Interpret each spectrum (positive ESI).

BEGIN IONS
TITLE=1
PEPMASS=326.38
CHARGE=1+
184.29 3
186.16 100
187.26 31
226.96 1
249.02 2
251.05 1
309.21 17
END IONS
Tentative composition C22H48N+. A better scan would help confirm this. RT 4940 s. Energy setting: 35.

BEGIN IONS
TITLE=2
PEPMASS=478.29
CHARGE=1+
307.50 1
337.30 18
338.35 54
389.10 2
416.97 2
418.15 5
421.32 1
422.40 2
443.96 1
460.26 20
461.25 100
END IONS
Tentative composition C23H45NO7P+. This spectrum alone may not be enough to confirm it. RT 4940 s. Energy setting: 35.

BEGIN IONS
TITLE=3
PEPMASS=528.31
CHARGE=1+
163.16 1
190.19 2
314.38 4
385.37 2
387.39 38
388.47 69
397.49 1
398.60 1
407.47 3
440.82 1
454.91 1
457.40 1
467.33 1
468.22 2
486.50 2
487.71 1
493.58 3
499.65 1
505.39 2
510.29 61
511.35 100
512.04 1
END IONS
Tentative composition C27H47NO7P+. This spectrum alone may not be enough to confirm it. RT 4940 s. Energy setting: 35.

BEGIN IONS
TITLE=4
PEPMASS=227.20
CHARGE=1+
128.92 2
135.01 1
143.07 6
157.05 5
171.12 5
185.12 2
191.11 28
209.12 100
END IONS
Tentative composition C14H27O2+. This spectrum alone may not be enough to confirm it. RT 4941 s. Energy setting: 35.

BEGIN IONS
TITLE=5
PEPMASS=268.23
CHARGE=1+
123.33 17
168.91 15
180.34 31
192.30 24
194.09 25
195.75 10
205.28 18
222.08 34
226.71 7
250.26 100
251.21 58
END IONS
Tentative composition C16H30NO2+. This spectrum alone may not be enough to confirm it. RT 4942 s. Energy setting: 35.

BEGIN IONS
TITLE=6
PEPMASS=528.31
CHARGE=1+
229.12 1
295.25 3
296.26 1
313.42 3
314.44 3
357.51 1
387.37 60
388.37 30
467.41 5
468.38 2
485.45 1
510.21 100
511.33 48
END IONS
Tentative composition C27H47NO7P+. This spectrum alone may not be enough to confirm it. RT 4944 s. Energy setting: 35.

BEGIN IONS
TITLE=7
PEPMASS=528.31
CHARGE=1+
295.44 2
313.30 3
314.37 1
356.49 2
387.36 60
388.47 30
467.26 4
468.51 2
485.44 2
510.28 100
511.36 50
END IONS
Tentative composition C27H47NO7P+. This spectrum alone may not be enough to confirm it. RT 4945 s. Energy setting: 35.

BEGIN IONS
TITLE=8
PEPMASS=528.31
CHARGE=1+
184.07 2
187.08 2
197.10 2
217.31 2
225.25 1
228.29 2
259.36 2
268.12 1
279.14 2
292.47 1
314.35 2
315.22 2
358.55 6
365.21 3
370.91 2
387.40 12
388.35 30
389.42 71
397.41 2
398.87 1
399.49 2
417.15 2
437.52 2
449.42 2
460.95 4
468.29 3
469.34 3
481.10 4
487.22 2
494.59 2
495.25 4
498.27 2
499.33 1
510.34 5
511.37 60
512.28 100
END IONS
Tentative composition C27H47NO7P+. This spectrum alone may not be enough to confirm it. RT 4952 s. Energy setting: 35.

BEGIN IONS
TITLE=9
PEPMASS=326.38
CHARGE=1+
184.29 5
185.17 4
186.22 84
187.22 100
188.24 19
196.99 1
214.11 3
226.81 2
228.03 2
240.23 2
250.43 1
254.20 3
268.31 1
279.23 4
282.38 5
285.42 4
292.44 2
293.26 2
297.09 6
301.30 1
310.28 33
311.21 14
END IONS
Tentative composition C22H48N+. A better scan would help confirm this. RT 4953 s. Energy setting: 35.

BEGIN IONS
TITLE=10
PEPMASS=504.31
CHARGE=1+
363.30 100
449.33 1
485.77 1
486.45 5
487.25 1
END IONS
Tentative composition C25H47NO7P+. This spectrum alone may not be enough to confirm it. Estimated probability 0.68. RT 4956 s. Energy setting: 35.

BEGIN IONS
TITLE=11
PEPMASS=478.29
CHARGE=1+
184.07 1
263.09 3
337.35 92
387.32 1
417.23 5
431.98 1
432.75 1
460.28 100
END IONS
Tentative composition C23H45NO7P+. This spectrum alone may not be enough to confirm it. Estimated probability 0.77. RT 4958 s. Energy setting: 35.

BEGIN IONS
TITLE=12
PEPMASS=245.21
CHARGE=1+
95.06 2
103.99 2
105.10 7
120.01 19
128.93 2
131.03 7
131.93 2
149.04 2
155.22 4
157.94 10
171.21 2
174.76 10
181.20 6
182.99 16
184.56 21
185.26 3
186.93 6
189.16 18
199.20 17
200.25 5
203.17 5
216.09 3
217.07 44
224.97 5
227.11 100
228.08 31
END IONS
Tentative composition C14H29O3+. This spectrum alone may not be enough to confirm it. RT 4958 s. Energy setting: 35.

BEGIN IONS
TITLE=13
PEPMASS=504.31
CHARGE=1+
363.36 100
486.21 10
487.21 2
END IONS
Tentative composition C25H47NO7P+. This spectrum alone may not be enough to confirm it. RT 4959 s. Energy setting: 35.

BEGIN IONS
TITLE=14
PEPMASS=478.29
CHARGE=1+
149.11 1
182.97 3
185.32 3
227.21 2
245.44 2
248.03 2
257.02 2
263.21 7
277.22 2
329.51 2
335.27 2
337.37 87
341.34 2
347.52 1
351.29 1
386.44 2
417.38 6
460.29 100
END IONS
Tentative composition C23H45NO7P+. This spectrum alone may not be enough to confirm it. Estimated probability 0.72. RT 4961 s. Energy setting: 35.

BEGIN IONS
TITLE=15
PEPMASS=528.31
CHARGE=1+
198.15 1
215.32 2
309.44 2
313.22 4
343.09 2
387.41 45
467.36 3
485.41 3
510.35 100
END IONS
Tentative composition C27H47NO7P+. This spectrum alone may not be enough to confirm it. RT 4962 s. Energy setting: 35.

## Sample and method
Listed for the study as a whole: food metagenome, blank sample
MS platform: LTQ-FT (Thermo Fisher Scientific)
Sample: food: Cheese (Parmesan); organism: food metagenome
Dataset: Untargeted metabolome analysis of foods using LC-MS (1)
